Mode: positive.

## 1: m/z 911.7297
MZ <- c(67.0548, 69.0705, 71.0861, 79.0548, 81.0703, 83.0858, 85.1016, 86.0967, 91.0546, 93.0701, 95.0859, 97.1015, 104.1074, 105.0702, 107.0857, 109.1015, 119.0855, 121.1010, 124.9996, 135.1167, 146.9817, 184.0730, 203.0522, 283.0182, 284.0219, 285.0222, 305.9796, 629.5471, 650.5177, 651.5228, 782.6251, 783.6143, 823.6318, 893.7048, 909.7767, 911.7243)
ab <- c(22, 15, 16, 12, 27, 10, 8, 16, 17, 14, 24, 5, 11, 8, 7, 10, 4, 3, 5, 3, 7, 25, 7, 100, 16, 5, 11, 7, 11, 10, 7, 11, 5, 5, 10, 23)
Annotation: Small ions: 109.1015 C8H13+, 107.0857 C8H11+, 105.0702 C8H9+, 104.1074 C5H14NO+, 97.1015 C7H13+, 95.0859 C7H11+, 93.0701 C7H9+, 91.0546 C7H7+, 86.0967 C5H12N+, 85.1016 C6H13+, 83.0858 C6H11+, 81.0703 C6H9+, 79.0548 C6H7+, 71.0861 C5H11+, 69.0705 C5H9+, 67.0548 C5H7+. Commonly read as 91.0546 (benzyl or tropylium), though other structures fit. tR 4.1 min.

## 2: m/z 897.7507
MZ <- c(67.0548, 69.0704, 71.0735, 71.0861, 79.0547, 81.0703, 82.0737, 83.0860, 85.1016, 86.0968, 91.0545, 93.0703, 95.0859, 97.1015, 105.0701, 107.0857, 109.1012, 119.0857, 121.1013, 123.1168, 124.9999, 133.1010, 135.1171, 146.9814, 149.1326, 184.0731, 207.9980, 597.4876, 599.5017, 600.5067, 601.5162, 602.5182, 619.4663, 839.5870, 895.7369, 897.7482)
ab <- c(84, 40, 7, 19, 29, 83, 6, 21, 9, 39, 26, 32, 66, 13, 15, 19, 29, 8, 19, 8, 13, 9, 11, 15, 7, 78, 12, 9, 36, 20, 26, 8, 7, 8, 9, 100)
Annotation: Small ions: 149.1326 C11H17+, 135.1171 C10H15+, 133.1010 C10H13+, 123.1168 C9H15+, 121.1013 C9H13+, 119.0857 C9H11+, 109.1012 C8H13+, 107.0857 C8H11+, 105.0701 C8H9+, 97.1015 C7H13+, 95.0859 C7H11+, 93.0703 C7H9+, 91.0545 C7H7+, 86.0968 C5H12N+, 85.1016 C6H13+, 83.0860 C6H11+, 81.0703 C6H9+, 79.0547 C6H7+, 71.0861 C5H11+, 69.0704 C5H9+, 67.0548 C5H7+. Commonly read as 91.0545 (benzyl or tropylium), though other structures fit. tR 4.3 min.

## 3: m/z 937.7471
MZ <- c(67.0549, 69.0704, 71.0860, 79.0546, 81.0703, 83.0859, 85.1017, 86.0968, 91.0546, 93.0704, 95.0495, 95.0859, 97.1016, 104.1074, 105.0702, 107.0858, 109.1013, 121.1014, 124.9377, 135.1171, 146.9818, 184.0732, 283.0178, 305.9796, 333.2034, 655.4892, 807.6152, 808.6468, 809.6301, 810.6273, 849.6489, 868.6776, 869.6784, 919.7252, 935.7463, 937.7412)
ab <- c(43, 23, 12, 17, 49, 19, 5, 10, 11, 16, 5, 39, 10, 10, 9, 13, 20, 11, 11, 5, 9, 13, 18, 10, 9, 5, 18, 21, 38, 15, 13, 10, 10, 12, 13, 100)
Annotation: Small ions: 135.1171 C10H15+, 121.1014 C9H13+, 109.1013 C8H13+, 107.0858 C8H11+, 105.0702 C8H9+, 104.1074 C5H14NO+, 97.1016 C7H13+, 95.0859 C7H11+, 95.0495 C6H7O+, 93.0704 C7H9+, 91.0546 C7H7+, 86.0968 C5H12N+, 85.1017 C6H13+, 83.0859 C6H11+, 81.0703 C6H9+, 79.0546 C6H7+, 71.0860 C5H11+, 69.0704 C5H9+, 67.0549 C5H7+. Commonly read as 104.1074 (choline), 91.0546 (benzyl or tropylium), though other structures fit. tR 4.3 min.

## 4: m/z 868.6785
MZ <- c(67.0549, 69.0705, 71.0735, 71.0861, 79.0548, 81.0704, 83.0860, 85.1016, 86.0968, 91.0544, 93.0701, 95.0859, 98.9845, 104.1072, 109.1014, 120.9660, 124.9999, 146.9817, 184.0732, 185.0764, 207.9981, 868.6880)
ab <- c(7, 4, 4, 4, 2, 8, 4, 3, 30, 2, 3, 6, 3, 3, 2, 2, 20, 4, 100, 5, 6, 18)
ann <- c("C5H7+", "C5H9+", NA, "C5H11+", NA, "C6H9+", NA, NA, "C5H12N+", NA, NA, "C7H11+", NA, NA, NA, NA, "C2H6O4P+", NA, "C5H15NO4P+", NA, NA, NA)
Annotation: Ion C50H95NO8P+, likely [M+H]+ of C50H94NO8P; structure open. Likely class: Glycerophospholipids. A better scan would help confirm this. (p = 0.84). tR 4.5 min.

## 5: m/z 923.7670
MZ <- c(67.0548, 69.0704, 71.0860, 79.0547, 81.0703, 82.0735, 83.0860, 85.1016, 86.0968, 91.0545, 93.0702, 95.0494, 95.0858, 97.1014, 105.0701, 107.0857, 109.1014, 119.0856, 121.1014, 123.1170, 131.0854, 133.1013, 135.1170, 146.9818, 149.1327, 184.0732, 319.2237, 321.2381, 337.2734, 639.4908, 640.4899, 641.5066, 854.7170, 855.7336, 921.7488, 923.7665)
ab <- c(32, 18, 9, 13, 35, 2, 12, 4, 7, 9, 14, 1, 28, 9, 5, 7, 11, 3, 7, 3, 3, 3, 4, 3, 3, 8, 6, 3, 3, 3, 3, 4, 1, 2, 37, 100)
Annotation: Small ions: 149.1327 C11H17+, 135.1170 C10H15+, 133.1013 C10H13+, 131.0854 C10H11+, 123.1170 C9H15+, 121.1014 C9H13+, 119.0856 C9H11+, 109.1014 C8H13+, 107.0857 C8H11+, 105.0701 C8H9+, 97.1014 C7H13+, 95.0858 C7H11+, 93.0702 C7H9+, 91.0545 C7H7+, 86.0968 C5H12N+, 85.1016 C6H13+, 83.0860 C6H11+, 81.0703 C6H9+, 79.0547 C6H7+, 71.0860 C5H11+, 69.0704 C5H9+, 67.0548 C5H7+. Commonly read as 91.0545 (benzyl or tropylium), though other structures fit. tR 4.6 min.

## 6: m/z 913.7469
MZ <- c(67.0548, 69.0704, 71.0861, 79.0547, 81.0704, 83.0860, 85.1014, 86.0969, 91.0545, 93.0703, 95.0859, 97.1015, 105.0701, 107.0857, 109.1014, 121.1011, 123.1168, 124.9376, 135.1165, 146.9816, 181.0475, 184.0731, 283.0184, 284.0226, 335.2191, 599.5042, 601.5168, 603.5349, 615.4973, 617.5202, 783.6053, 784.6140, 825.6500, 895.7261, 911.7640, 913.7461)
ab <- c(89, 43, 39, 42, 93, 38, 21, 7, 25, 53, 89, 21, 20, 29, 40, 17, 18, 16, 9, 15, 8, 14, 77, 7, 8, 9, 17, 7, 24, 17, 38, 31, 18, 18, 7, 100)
ann <- c("C5H7+", "C5H9+", "C5H11+", "C6H7+", "C6H9+", "C6H11+", "C6H13+", NA, "C7H7+", "C7H9+", "C7H11+", "C7H13+", "C8H9+", "C8H11+", "C8H13+", "C9H13+", "C9H15+", NA, "C10H15+", NA, NA, "C9H12O4+•", NA, NA, NA, "C39H67O4+", NA, "C39H71O4+", NA, NA, NA, NA, NA, NA, NA, "C57H101O8+ (precursor)")
Annotation: Best ion formula, uncertain: C57H101O8+. tR 4.9 min.

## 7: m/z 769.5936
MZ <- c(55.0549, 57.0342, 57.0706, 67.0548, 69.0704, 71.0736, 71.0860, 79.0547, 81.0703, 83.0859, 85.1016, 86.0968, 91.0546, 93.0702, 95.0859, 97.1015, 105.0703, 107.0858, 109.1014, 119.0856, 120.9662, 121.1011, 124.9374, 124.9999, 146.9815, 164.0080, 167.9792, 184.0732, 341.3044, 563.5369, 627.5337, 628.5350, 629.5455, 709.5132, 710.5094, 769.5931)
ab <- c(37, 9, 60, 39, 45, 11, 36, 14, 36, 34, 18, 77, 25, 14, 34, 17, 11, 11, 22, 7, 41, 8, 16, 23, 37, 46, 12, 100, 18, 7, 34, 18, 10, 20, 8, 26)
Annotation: Probably PC O-36:4, C44H82NO7P, as [M+H]+. The selected precursor is its M+1 isotope peak. (p = 0.76). tR 5.0 min.

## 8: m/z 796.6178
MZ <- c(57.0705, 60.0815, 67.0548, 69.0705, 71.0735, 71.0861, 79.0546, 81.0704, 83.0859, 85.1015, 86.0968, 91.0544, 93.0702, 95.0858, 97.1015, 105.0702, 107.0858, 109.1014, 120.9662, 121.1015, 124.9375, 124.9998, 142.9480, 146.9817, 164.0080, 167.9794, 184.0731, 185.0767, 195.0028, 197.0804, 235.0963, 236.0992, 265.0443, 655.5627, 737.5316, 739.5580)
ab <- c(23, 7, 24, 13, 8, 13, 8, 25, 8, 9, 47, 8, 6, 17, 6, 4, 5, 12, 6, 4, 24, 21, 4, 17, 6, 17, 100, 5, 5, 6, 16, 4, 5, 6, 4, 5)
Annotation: Small ions: 109.1014 C8H13+, 97.1015 C7H13+, 95.0858 C7H11+, 93.0702 C7H9+, 91.0544 C7H7+, 86.0968 C5H12N+, 85.1015 C6H13+, 83.0859 C6H11+, 81.0704 C6H9+, 79.0546 C6H7+, 71.0861 C5H11+, 69.0705 C5H9+, 67.0548 C5H7+, 57.0705 C4H9+. tR 5.1 min.

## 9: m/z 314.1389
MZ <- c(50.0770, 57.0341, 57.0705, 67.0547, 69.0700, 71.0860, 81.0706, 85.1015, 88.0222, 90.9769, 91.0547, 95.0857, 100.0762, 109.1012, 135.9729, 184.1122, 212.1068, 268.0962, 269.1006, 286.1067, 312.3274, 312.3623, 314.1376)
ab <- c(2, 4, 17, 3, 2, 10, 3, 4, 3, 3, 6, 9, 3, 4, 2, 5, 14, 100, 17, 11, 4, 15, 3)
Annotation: Ion formula C18H20NO4+; adduct and structure open. tR 5.3 min.

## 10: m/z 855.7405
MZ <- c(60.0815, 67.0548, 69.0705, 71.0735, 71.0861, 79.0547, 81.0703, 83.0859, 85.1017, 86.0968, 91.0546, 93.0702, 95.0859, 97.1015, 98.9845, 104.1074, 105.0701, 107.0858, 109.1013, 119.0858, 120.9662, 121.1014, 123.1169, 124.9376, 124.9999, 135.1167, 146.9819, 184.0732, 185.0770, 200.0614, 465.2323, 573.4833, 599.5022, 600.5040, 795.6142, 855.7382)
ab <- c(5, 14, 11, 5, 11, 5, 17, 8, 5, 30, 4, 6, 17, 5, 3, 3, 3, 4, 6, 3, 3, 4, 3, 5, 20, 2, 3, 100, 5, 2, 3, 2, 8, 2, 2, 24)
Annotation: Small ions: 109.1013 C8H13+, 95.0859 C7H11+, 93.0702 C7H9+, 86.0968 C5H12N+, 85.1017 C6H13+, 83.0859 C6H11+, 81.0703 C6H9+, 79.0547 C6H7+, 71.0861 C5H11+, 69.0705 C5H9+, 67.0548 C5H7+. tR 5.4 min.

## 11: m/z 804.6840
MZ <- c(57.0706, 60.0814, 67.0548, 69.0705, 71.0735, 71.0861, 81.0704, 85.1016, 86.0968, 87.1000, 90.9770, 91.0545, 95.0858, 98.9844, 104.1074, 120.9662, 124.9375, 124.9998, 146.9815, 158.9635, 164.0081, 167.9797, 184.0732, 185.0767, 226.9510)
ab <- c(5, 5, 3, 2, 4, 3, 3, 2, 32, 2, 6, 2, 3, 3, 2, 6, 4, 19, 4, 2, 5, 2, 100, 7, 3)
ann <- c("C4H9+", "C3H10N+", NA, NA, NA, NA, NA, NA, "C5H12N+", NA, NA, NA, NA, NA, NA, NA, NA, "C2H6O4P+", NA, NA, NA, NA, "C5H15NO4P+", NA, NA)
Annotation: Ion C46H95NO7P+, likely [M+H]+ of C46H94NO7P; structure open. Likely class: Glycerophospholipids. (p = 0.89). tR 5.6 min.

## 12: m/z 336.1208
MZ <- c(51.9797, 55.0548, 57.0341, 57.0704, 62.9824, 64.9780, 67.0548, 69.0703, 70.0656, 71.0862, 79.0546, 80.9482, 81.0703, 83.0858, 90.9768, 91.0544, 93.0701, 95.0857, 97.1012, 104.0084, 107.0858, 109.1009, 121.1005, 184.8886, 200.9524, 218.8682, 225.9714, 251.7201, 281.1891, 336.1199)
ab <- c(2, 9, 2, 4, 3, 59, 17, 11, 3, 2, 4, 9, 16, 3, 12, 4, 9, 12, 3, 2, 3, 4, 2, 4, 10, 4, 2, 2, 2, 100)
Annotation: Small ions: 109.1009 C8H13+, 95.0857 C7H11+, 93.0701 C7H9+, 91.0544 C7H7+, 83.0858 C6H11+, 81.0703 C6H9+, 79.0546 C6H7+, 69.0703 C5H9+, 67.0548 C5H7+, 57.0704 C4H9+, 55.0548 C4H7+. tR 5.7 min.

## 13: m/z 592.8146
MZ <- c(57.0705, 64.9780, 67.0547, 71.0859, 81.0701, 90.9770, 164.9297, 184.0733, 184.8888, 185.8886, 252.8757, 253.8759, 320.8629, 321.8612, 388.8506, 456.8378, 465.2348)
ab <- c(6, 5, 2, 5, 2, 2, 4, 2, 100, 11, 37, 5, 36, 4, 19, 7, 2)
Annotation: Likely inorganic or metal-containing ion. (p = 0.80). tR 5.7 min.

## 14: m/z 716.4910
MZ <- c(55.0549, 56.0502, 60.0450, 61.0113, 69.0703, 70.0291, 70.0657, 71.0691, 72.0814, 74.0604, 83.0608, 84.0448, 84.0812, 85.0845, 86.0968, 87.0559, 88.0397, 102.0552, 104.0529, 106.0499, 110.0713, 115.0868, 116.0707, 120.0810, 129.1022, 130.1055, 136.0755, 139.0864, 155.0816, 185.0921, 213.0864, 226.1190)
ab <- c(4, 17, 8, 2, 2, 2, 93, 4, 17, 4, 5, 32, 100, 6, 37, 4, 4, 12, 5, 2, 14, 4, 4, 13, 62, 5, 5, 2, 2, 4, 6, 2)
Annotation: Small ions: 129.1022 C6H13N2O+, 120.0810 C8H10N+, 110.0713 C5H8N3+, 102.0552 C4H8NO2+, 86.0968 C5H12N+, 84.0812 C5H10N+, 84.0448 C4H6NO+, 83.0608 C4H7N2+, 72.0814 C4H10N+, 70.0657 C4H8N+, 60.0450 C2H6NO+. Commonly read as 84.0812 (lysine or pipecolate immonium), 84.0448 (glutamate or glutamine fragment), 70.0657 (proline immonium), though other structures fit. tR 6.0 min.

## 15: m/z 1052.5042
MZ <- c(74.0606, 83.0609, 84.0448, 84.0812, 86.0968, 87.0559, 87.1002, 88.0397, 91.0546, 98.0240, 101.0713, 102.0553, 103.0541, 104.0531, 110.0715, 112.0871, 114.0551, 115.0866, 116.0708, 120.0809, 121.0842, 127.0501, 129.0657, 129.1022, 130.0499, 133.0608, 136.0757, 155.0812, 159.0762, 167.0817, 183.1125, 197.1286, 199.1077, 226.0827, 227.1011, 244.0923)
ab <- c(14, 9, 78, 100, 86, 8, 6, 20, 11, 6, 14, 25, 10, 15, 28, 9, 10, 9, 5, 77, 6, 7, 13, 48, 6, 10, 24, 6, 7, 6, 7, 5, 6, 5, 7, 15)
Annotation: Small ions: 167.0817 C8H11N2O2+, 159.0762 C6H11N2O3+, 136.0757 C8H10NO+, 130.0499 C5H8NO3+, 129.1022 C6H13N2O+, 129.0657 C5H9N2O2+, 127.0501 C5H7N2O2+, 120.0809 C8H10N+, 116.0708 C5H10NO2+, 115.0866 C5H11N2O+, 114.0551 C5H8NO2+, 112.0871 C5H10N3+, 110.0715 C5H8N3+, 103.0541 C8H7+, 102.0553 C4H8NO2+, 101.0713 C4H9N2O+, 98.0240 C4H4NO2+, 91.0546 C7H7+, 88.0397 C3H6NO2+, 87.0559 C3H7N2O+, 86.0968 C5H12N+, 84.0812 C5H10N+, 84.0448 C4H6NO+, 83.0609 C4H7N2+, 74.0606 C3H8NO+. Commonly read as 136.0757 (tyrosine immonium), 120.0809 (phenylalanine immonium), 110.0715 (histidine immonium), though other structures fit. tR 6.1 min.

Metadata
Acquired on: Q Exactive Plus
Run type: standard
Method: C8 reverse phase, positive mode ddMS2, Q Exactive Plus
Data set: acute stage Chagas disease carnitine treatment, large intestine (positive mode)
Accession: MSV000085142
